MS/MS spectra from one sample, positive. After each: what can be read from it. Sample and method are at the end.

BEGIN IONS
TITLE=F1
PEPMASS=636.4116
105.034 7 C7H5O+
121.062 4
149.060 100 C9H9O2+
150.065 5
151.069 3
174.135 3
177.127 3
209.117 2
211.083 2
233.191 7 C16H25O+
234.193 4
277.216 4 C18H29O2+
333.241 4
353.265 11
354.268 6
377.186 2
561.253 3
619.372 3
633.478 2
636.411 63 C35H58NO9+ precursor
END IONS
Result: Likely formula C35H54O9 ([M+NH4]+, ion C35H58NO9+). It comes off at 480 s.
Structure candidates for C35H54O9 [M+NH4]+, most likely first: CC(C)(C)CC(C)(C)c1ccc(OCCOCCOCCOCCOCCOCCOCCOC(=O)c2ccccc2)cc1 (in silico) 0.17 | CCCCCCCCc1ccc(OCCOCCOCCOCCOCCOCCOCCOC(=O)c2ccccc2)cc1 0.04 | something else 0.79

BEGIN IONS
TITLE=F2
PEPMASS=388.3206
93.067 4
103.055 18 C8H7+
104.056 4
121.065 100 C8H9O+
122.069 7
130.160 4
138.094 9
139.096 7
149.026 6
163.111 8 C11H15O+
195.122 24
239.239 4
278.212 18 C17H28NO2+
294.280 5 C19H36NO+ loss of C6H6O
309.236 4
334.275 8 C21H36NO2+ loss of C4H6
388.321 82 C25H42NO2+ precursor
END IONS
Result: A weak lead: FA 17:1 amide of tyramine, C25H41NO2, [M+H]+. It comes off at 482 s.

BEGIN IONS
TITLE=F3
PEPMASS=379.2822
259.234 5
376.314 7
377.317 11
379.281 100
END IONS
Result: Ion formula C21H40NaO4+; adduct and structure open. This ion alone may not settle the call. It comes off at 484 s.

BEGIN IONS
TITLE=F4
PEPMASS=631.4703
149.058 4 C7H10NaO2+
259.241 7
299.189 3
305.248 2
306.250 3
325.273 6
326.271 3
327.229 100 C20H32NaO2+
328.230 20
329.234 5
345.240 24 C20H34NaO3+
346.244 12
628.356 6
629.359 3
631.466 14 C40H64NaO4+ precursor
END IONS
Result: Ion formula probably C40H64NaO4+. It comes off at 485 s.

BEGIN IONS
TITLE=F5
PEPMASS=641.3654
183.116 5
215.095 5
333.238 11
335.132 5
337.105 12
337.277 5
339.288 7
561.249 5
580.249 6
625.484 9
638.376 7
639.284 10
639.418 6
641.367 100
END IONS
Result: Ion formula probably C35H54NaO9+. This ion alone may not settle the call. It comes off at 485 s.

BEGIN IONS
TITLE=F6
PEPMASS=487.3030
117.070 7 C9H9+
131.085 19 C10H11+
135.081 11 C9H11O+
141.054 7 C7H9O3+
141.072 9
143.088 9
145.103 8
157.101 7 C12H13+
163.147 6 C12H19+
185.133 8 C14H17+
225.222 7 C15H29O+
229.194 7 C17H25+
271.242 7 C20H31+
285.256 8
295.240 28
313.253 43 C22H33O+
314.253 11
331.263 8 C22H35O2+
387.291 15 C25H39O3+
471.312 17
485.335 7
487.303 100 C27H44NaO6+ precursor
END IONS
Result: Ion formula probably C27H44NaO6+. A better scan would help confirm this. It comes off at 489 s.

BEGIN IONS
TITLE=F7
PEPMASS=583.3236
109.102 2 C8H13+
170.109 2 C13H14+•
173.130 2
183.116 2 C14H15+
183.212 2 C13H27+
193.099 2
201.055 2 C12H9O3+
217.043 2
228.145 3
234.047 3
246.157 2
261.073 2 C12H14NaO5+
291.210 2
299.188 2
387.244 2
411.269 2 C30H35O+
431.278 8
507.325 3
580.376 2
581.252 2
581.396 2
583.324 100 C32H48NaO8+ precursor
END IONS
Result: Ion formula probably C32H48NaO8+. A better scan would help confirm this. It comes off at 491 s.

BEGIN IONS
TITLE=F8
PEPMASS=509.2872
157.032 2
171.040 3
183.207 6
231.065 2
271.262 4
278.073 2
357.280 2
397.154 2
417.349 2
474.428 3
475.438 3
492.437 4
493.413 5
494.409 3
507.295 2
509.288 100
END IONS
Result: Ion formula C29H42NaO6+; adduct and structure open. This ion alone may not settle the call. It comes off at 499 s.

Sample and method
Source: Cyanobacteria
Mass spectrometer: maXis
Study design: A library of fractions from cyanobacterial collections was profiled by LC-MS/MS for natural product discovery on plates 32, 33 and 34. Runs are fractions of different collections plus solvent blanks; no experimental groups are compared.
Project: Cyanobacteria Plate 32 33 34
MassIVE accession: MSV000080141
